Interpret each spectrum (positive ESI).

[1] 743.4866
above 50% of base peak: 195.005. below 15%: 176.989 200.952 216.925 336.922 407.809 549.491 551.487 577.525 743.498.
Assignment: Ion C38H73NaO10P+, likely [M+Na]+ of C38H73O10P; structure open. This scan alone may not settle the call. Retention time: 13.2 min.

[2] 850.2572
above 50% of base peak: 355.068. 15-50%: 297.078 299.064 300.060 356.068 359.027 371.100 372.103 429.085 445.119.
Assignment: Likely siloxane background ion. Retention time: 11.1 min.

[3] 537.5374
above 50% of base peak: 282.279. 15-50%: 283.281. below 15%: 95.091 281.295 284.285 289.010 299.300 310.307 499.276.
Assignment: [M+H]+ of C34H68N2O2; a weak lead is N-[2-(hexadecanoylamino)ethyl]hexadecanamide, CCCCCCCCCCCCCCCC(=O)NCCNC(=O)CCCCCCCCCCCCCCC or something close to it. This scan alone may not settle the call. Retention time: 10.3 min.
Fragment ions: 281.295 C18H37N2+; 282.279 C18H36NO+
Possible structures for C34H68N2O2 [M+H]+ (probability): 59% N-[2-(hexadecanoylamino)ethyl]hexadecanamide, CCCCCCCCCCCCCCCC(=O)NCCNC(=O)CCCCCCCCCCCCCCC; 41% none of these

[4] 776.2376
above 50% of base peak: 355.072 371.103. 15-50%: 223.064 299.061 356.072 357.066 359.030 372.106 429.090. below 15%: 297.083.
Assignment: Likely siloxane background ion. Retention time: 10.5 min.

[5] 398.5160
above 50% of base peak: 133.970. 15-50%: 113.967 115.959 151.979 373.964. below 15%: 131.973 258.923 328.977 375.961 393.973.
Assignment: Likely inorganic or metal-containing ion. Retention time: 13.6 min.

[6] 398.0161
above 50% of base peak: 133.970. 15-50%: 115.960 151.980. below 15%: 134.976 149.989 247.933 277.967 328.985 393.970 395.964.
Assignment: Likely inorganic or metal-containing ion. Retention time: 13.6 min.

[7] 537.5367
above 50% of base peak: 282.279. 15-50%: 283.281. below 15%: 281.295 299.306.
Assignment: [M+H]+ of C34H68N2O2; a weak lead is N-[2-(hexadecanoylamino)ethyl]hexadecanamide, CCCCCCCCCCCCCCCC(=O)NCCNC(=O)CCCCCCCCCCCCCCC or something close to it. Retention time: 9.8 min.
Fragment ions: 281.295 C18H37N2+; 282.279 C18H36NO+; 299.306 C18H39N2O+
Possible structures for C34H68N2O2 [M+H]+ (probability): 68% N-[2-(hexadecanoylamino)ethyl]hexadecanamide, CCCCCCCCCCCCCCCC(=O)NCCNC(=O)CCCCCCCCCCCCCCC; 32% none of these

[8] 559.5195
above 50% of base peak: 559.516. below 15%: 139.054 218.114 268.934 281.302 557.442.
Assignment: Composition C34H68N2NaO2+; not identified further. Another ion of the same compound would help confirm this. Retention time: 9.7 min.

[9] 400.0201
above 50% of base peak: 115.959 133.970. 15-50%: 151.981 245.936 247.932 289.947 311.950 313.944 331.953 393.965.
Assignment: Likely inorganic or metal-containing ion. Retention time: 13.7 min.

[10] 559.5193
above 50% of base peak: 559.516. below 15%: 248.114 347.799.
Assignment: Composition C34H68N2NaO2+; not identified further. Another ion of the same compound would help confirm this. Retention time: 9.8 min.

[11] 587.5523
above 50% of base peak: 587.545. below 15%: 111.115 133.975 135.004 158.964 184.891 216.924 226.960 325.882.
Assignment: Likely inorganic or metal-containing ion. Retention time: 13.1 min.

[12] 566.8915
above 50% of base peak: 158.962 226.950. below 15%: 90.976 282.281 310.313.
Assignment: Reads as salt cluster ion (C8O8F12Na5+). Retention time: 13.2 min.

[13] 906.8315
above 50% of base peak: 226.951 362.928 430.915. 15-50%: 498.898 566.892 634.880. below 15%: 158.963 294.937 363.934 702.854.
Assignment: Reads as salt cluster ion (C13H13O26Na14+). This scan alone may not settle the call. Retention time: 13.2 min.

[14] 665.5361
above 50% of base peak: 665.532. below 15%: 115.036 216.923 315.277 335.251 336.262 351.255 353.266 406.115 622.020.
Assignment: Tentative composition C38H74NaO7+. This scan alone may not settle the call. Retention time: 11.8 min.

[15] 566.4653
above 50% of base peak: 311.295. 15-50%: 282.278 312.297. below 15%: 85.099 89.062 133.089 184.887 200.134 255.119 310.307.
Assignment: Tentative composition C30H64NO8+. This scan alone may not settle the call. Retention time: 9.4 min.
Fragment ions: 282.278 C18H36NO+; 311.295 C20H39O2+

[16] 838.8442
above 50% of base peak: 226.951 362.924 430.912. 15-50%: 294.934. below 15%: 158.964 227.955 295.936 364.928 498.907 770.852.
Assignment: Reads as salt cluster ion (C12H8O20F6Na11+). Retention time: 13.2 min.

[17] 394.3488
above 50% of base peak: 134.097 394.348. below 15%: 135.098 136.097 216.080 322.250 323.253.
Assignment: Likely DODPA, CC(C)(C)CC(C)(C)c1ccc(Nc2ccc(C(C)(C)CC(C)(C)C)cc2)cc1 (C28H43N, [M+H]+). This scan alone may not settle the call. Retention time: 10.4 min.
Fragment ions: 134.097 C9H12N+; 394.348 C28H44N+ precursor
Possible structures for C28H43N [M+H]+ (probability): 76% DODPA, CC(C)(C)CC(C)(C)c1ccc(Nc2ccc(C(C)(C)CC(C)(C)C)cc2)cc1; 8% CCC(C)CC(C)(C)c1ccc(Nc2ccc(C(C)(C)CC(C)(C)C)cc2)cc1; 16% none of these

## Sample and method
Acquired on: maXis
Setting: bioreactor
Treatment: Cholic acid
Time: 6 h
Data set: Bile Acid Bioreactor Samples
Keywords: Bile Acids
MassIVE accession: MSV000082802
